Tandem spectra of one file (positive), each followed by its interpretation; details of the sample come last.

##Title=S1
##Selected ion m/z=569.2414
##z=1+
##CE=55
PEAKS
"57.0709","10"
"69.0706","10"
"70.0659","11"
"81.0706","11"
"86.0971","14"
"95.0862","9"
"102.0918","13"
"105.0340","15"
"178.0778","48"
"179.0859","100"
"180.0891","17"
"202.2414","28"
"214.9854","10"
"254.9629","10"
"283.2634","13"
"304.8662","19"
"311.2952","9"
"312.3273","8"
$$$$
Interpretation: Ion C35H34N2NaO4+, likely [M+Na]+ of C35H34N2O4; structure open. This ion alone may not settle the call. Confidence 0.81. RT 13.7 min.
Peaks: 57.0709 = C4H9+; 69.0706 = C5H9+; 70.0659 = C4H8N+; 81.0706 = C6H9+; 86.0971 = C5H12N+; 95.0862 = C7H11+; 102.0918 = C5H12NO+; 105.0340 = C7H5O+; 178.0778 = C14H10+•; 179.0859 = C14H11+

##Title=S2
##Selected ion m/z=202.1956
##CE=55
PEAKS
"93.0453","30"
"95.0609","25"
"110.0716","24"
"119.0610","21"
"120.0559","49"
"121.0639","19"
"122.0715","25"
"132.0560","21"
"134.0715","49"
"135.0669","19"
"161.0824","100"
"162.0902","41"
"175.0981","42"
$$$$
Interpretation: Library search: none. No formula scored well. RT 13.6 min.

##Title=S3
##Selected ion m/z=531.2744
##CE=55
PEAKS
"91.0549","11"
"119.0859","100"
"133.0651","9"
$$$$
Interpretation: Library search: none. Ranked ion formulas (unconfirmed): C33H39O6+ (93% of fragment height). If C33H39O6+: main product ions: 133.0651 C9H9O+, 119.0859 C9H11+, 91.0549 C7H7+. RT 13.4 min.

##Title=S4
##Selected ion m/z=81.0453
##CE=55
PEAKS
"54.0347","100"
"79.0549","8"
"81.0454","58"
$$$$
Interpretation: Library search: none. No formula scored well. Precursor loses HCN to 54.0347. RT 13.6 min.

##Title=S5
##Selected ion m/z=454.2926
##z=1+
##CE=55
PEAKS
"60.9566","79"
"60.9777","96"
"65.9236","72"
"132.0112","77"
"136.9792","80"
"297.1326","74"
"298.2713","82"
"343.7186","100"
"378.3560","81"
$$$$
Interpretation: Ion formula probably C21H45NO7P+. Much of the strong signal is not assigned to this ion. RT 13.5 min.

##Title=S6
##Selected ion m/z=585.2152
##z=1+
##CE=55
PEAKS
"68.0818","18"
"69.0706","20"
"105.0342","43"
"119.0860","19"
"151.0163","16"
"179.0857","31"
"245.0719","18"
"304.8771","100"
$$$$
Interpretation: Ion C35H34KN2O4+, likely [M+K]+ of C35H34N2O4; structure open. This ion alone may not settle the call. Confidence 0.81. RT 13.5 min.
Peaks: 69.0706 = C5H9+; 105.0342 = C7H5O+; 119.0860 = C9H11+; 151.0163 = C6H8KO2+; 179.0857 = C14H11+; 245.0719 = C16H9N2O+

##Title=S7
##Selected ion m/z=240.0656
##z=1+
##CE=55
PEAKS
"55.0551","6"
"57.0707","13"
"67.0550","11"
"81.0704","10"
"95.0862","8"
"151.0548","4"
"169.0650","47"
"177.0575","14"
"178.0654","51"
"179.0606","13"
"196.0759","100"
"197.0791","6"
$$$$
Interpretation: Ion C14H10NO3+, likely [M+H]+ of C14H9NO3; structure open. Confidence 0.88. RT 13.4 min.
Peaks: 151.0548 = C12H7+; 169.0650 = C12H9O+; 177.0575 = C13H7N+•; 178.0654 = C13H8N+; 196.0759 = C13H10NO+
Candidates for C14H9NO3 [M+H]+, with the chance of each: O=C(O)n1c(=O)c2ccccc2c2ccccc21 (in silico), p=10%; phenanthridin-6-yl hydrogen carbonate, O=C(O)Oc1nc2ccccc2c2ccccc12, p=3%; none of these, p=87%

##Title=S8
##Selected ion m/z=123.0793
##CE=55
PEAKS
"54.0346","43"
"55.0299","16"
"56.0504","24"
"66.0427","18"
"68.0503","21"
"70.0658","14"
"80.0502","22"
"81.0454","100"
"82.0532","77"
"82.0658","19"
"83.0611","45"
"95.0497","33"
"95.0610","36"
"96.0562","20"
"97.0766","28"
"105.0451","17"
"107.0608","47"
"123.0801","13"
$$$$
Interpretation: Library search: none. No formula scored well. Low-mass fragments fit 107.0608 C6H7N2+, 96.0562 C4H6N3+, 95.0610 C5H7N2+, 95.0497 C6H7O+, 83.0611 C4H7N2+, 82.0658 C5H8N+, 81.0454 C4H5N2+, 80.0502 C5H6N+, 70.0658 C4H8N+. RT 13.5 min.

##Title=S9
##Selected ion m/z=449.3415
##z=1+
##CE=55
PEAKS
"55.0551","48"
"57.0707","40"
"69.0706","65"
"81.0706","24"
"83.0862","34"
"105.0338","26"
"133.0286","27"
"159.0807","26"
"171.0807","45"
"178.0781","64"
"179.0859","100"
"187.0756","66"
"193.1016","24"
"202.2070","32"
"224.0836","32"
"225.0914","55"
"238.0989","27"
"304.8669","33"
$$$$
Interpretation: Ion C31H45O2+, likely [M+H]+ of C31H44O2; structure open. Class: Prenol lipids. Confidence 0.80. RT 13.4 min.
Peaks: 55.0551 = C4H7+; 57.0707 = C4H9+; 69.0706 = C5H9+; 81.0706 = C6H9+; 83.0862 = C6H11+; 105.0338 = C7H5O+; 133.0286 = C8H5O2+; 159.0807 = C11H11O+; 171.0807 = C12H11O+; 178.0781 = C14H10+•; 179.0859 = C14H11+; 187.0756 = C12H11O2+; 193.1016 = C15H13+; 224.0836 = C15H12O2+•; 225.0914 = C15H13O2+; 238.0989 = C16H14O2+•
Candidates, with the chance of each: CC(=CCC1=C(C)C(=O)c2ccccc2C1=O)CCC=C(C)CCCC(C)CCCC(C)C as [M+H]+, p=19%; Phytonadione epoxide, (E,2S,3R)-, CC(=CCC12OC1(C)C(=O)c1ccccc1C2=O)CCCC(C)CCCC(C)CCCC(C)C as [M+H-H2O]+, p=6%; C#CC(C)(CCCC(C)CCCC(C)CCCC(C)C)C1=C(C)C(=O)c2ccccc2C1=O as [M+H]+, p=4%; none of these, p=71%

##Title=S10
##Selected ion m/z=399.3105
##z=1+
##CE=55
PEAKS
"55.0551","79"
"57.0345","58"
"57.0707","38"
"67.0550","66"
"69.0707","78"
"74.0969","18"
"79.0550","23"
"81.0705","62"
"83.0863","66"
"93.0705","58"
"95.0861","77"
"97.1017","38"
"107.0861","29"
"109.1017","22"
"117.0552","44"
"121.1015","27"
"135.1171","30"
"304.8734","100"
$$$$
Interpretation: Ion formula C23H43O5+; adduct and structure open. Class: Glycerolipids. Confidence 1.00. RT 13.6 min.
Peaks: 55.0551 = C4H7+; 57.0345 = C3H5O+; 57.0707 = C4H9+; 67.0550 = C5H7+; 69.0707 = C5H9+; 79.0550 = C6H7+; 81.0705 = C6H9+; 83.0863 = C6H11+; 93.0705 = C7H9+; 95.0861 = C7H11+; 97.1017 = C7H13+; 107.0861 = C8H11+; 109.1017 = C8H13+; 117.0552 = C5H9O3+; 121.1015 = C9H13+; 135.1171 = C10H15+

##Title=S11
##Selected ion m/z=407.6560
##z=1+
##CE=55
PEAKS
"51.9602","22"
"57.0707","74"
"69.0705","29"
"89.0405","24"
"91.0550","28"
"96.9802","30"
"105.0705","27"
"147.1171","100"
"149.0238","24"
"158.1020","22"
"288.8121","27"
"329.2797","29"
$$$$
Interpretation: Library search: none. No formula scored well. Low-mass fragments fit 147.1171 C11H15+, 105.0705 C8H9+, 91.0550 C7H7+, 69.0705 C5H9+. RT 13.4 min.

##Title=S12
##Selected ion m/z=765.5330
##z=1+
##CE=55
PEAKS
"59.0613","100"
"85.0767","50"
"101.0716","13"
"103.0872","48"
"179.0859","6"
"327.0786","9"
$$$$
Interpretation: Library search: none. No formula scored well. Low-mass fragments fit 103.0872 C4H11N2O+, 101.0716 C4H9N2O+, 85.0767 C4H9N2+. RT 13.4 min.

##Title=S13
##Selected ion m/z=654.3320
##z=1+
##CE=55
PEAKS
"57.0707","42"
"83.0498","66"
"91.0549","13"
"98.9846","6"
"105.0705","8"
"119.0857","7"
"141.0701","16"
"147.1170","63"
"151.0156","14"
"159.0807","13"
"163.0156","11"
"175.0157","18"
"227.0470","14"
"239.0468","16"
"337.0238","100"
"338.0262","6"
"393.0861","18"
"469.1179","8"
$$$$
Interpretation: Ion C33H54NO8P2+, likely [M+NH4]+ of C33H50O8P2; structure open. Confidence 0.74. RT 13.4 min.
Peaks: 57.0707 = C4H9+; 83.0498 = C5H7O+; 91.0549 = C7H7+; 98.9846 = H4O4P+; 105.0705 = C8H9+; 119.0857 = C9H11+; 141.0701 = C11H9+; 147.1170 = C11H15+; 151.0156 = C4H8O4P+; 159.0807 = C11H11O+; 163.0156 = C5H8O4P+; 175.0157 = C6H8O4P+; 227.0470 = C10H12O4P+; 239.0468 = C11H12O4P+
Candidates for C33H50O8P2 [M+NH4]+, with the chance of each: CC(C)(C)c1ccc(OP2(=O)OCC3(CO2)COP(=O)(Oc2ccc(C(C)(C)C)cc2C(C)(C)C)OC3)c(C(C)(C)C)c1, p=41%; none of these, p=59%

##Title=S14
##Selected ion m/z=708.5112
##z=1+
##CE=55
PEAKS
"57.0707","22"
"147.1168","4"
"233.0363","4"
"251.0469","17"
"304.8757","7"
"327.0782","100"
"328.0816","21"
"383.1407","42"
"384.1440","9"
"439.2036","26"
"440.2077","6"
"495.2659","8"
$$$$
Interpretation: Ion formula probably C44H71NO4P+. RT 13.5 min.

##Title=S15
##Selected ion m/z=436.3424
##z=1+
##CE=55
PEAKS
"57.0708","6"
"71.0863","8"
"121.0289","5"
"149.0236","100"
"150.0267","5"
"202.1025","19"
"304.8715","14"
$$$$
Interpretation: Ion formula probably C26H46NO4+. This scan alone may not settle the call. Confidence 0.88. RT 13.5 min.
Peaks: 57.0708 = C4H9+; 71.0863 = C5H11+; 121.0289 = C7H5O2+; 149.0236 = C8H5O3+
Candidates for C26H42O4 [M+NH4]+, with the chance of each: Dinonyl phthalate, CCCCCCCCCOC(=O)c1ccccc1C(=O)OCCCCCCCCC, p=11%; Octyl decyl phthalate, CCCCCCCCCCOC(=O)c1ccccc1C(=O)OCCCCCCCC, p=5%; bis(2-ethylheptyl) benzene-1,2-dicarboxylate, CCCCCC(CC)COC(=O)c1ccccc1C(=O)OCC(CC)CCCCC, p=4%; 2-(2-methylheptadecan-9-yloxycarbonyl)benzoic acid, CCCCCCCCC(CCCCCCC(C)C)OC(=O)c1ccccc1C(=O)O, p=3%; 2-(5-ethyl-14-methylpentadecan-7-yl)oxycarbonylbenzoic acid, CCCCC(CC)CC(CCCCCCC(C)C)OC(=O)c1ccccc1C(=O)O, p=3%; none of these, p=74%

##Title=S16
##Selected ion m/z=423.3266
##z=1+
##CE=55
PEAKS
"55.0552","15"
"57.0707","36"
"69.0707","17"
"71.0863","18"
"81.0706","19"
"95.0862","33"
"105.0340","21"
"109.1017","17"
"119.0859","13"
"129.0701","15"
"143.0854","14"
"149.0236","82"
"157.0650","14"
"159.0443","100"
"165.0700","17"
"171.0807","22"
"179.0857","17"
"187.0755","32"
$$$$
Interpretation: Ion formula probably C29H43O2+. This spectrum alone may not be enough to confirm it. Confidence 0.53. The spectrum may be mixed. RT 13.5 min.
Peaks: 55.0552 = C4H7+; 57.0707 = C4H9+; 69.0707 = C5H9+; 71.0863 = C5H11+; 81.0706 = C6H9+; 95.0862 = C7H11+; 105.0340 = C7H5O+; 109.1017 = C8H13+; 119.0859 = C9H11+; 129.0701 = C10H9+; 143.0854 = C11H11+; 157.0650 = C11H9O+; 159.0443 = C10H7O2+; 165.0700 = C13H9+; 171.0807 = C12H11O+; 179.0857 = C14H11+; 187.0755 = C12H11O2+

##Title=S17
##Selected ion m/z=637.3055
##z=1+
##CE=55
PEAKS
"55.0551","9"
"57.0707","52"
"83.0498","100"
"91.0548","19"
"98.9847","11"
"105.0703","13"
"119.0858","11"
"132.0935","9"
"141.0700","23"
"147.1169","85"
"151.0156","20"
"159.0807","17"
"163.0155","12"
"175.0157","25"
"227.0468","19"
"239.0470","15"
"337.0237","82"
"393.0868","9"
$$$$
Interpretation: Ion formula probably C33H51O8P2+. Confidence 0.66. RT 13.4 min.
Peaks: 55.0551 = C4H7+; 57.0707 = C4H9+; 83.0498 = C5H7O+; 91.0548 = C7H7+; 98.9847 = H4O4P+; 105.0703 = C8H9+; 119.0858 = C9H11+; 141.0700 = C11H9+; 147.1169 = C11H15+; 151.0156 = C4H8O4P+; 159.0807 = C11H11O+; 163.0155 = C5H8O4P+; 175.0157 = C6H8O4P+; 227.0468 = C10H12O4P+; 239.0470 = C11H12O4P+; 393.0868 = C15H23O8P2+
Candidates for C33H50O8P2 [M+H]+, with the chance of each: CC(C)(C)c1ccc(OP2(=O)OCC3(CO2)COP(=O)(Oc2ccc(C(C)(C)C)cc2C(C)(C)C)OC3)c(C(C)(C)C)c1, p=49%; none of these, p=51%

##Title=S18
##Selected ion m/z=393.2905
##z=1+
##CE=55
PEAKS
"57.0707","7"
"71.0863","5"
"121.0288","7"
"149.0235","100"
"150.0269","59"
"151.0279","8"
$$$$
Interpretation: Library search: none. No formula scored well. Low-mass fragments fit 149.0235 C8H5O3+, 71.0863 C5H11+. RT 13.6 min.

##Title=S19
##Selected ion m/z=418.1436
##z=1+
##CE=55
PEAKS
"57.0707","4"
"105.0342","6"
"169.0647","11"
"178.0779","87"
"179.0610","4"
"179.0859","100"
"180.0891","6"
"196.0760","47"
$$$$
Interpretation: Ion C28H20NO3+, likely [M+H]+ of C28H19NO3; structure open. Confidence 0.84. RT 13.4 min.
Peaks: 105.0342 = C7H5O+; 169.0647 = C12H9O+; 178.0779 = C14H10+•; 179.0859 = C14H11+; 196.0760 = C13H10NO+

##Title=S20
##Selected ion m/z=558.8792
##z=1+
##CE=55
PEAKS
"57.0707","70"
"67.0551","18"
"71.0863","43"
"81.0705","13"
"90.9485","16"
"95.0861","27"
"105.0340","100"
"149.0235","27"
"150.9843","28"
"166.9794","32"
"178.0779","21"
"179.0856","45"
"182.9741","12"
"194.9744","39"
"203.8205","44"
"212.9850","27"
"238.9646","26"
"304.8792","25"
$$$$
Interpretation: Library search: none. No formula scored well. Low-mass fragments fit 149.0235 C8H5O3+, 95.0861 C7H11+, 81.0705 C6H9+, 71.0863 C5H11+. RT 13.7 min.

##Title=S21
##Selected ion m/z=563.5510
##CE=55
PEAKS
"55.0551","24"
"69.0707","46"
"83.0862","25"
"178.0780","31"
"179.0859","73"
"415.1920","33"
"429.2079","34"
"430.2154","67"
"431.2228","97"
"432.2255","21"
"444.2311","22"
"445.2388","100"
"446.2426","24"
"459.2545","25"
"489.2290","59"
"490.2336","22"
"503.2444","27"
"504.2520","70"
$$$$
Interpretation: Ion formula probably C36H71N2O2+. This scan alone may not settle the call. Much of the strong signal is not assigned to this ion. The spectrum may be mixed. RT 13.6 min.

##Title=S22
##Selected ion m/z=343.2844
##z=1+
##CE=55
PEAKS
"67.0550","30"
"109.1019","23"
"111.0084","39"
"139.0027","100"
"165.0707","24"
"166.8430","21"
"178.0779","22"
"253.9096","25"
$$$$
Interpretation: Ion formula probably C20H39O4+. RT 13.3 min.

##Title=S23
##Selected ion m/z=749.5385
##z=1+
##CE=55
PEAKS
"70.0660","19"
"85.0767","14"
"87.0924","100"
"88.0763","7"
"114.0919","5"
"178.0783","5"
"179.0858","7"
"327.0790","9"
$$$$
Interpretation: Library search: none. Ranked ion formulas (unconfirmed): C46H74N2O4P+ (73% of fragment height); C36H73N6O10+ (73% of fragment height). Low-mass fragments fit 114.0919 C6H12NO+, 88.0763 C4H10NO+, 87.0924 C4H11N2+, 85.0767 C4H9N2+. RT 13.4 min.

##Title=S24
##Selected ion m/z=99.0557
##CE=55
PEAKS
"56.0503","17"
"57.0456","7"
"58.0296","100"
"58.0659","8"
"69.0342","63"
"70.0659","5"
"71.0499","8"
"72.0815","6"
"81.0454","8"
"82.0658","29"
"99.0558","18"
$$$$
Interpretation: Ion formula probably C4H7N2O+. Confidence 0.89. The spectrum may be mixed. RT 13.5 min.
Peaks: 56.0503 = C3H6N+; 57.0456 = C2H5N2+; 58.0296 = C2H4NO+; 81.0454 = C4H5N2+; 99.0558 = C4H7N2O+ (precursor)

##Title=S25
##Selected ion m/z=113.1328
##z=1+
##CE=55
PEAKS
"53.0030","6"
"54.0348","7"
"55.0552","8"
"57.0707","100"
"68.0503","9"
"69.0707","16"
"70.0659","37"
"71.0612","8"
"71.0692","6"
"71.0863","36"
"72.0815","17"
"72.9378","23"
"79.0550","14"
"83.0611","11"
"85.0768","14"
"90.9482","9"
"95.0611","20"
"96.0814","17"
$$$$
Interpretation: The ion at 57.0707 would be the monomer if this is a proton-bound dimer. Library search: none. No formula scored well. Precursor loses C3H6 to 71.0863, C4H8 to 57.0707. Low-mass fragments fit 71.0863 C5H11+. RT 13.6 min.

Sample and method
Organism or sample type: Bacteroides thetaiotaomicron
Instrument: Thermo Q-Exactive HF
Preparation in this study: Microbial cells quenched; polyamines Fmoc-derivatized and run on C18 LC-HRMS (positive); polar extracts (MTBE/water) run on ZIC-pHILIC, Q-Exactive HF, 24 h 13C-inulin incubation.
Sample metadata: treatment: 13C-labelled inulin tracer; material: microbial cells; strain: ATCC 29148; time: 24 h; method: Fmoc-derivatization-LC-HRMS
Study: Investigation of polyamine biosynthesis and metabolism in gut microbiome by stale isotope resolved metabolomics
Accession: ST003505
